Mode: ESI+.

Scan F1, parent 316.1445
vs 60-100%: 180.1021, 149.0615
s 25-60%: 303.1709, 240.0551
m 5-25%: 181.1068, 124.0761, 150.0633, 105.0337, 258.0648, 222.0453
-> By mass alone: 124.0761 C7H10NO+. Elutes at 4.7 min.

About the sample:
Sample origin: Homo sapiens
Acquired on: impact
Study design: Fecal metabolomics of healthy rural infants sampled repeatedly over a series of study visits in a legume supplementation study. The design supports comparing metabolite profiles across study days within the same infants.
Extract: ethanol-water (9:1)
Material: feces
Clinical group: healthy
Method: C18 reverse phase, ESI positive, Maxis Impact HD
Time: day 6
Dataset: Malawi Legume Study
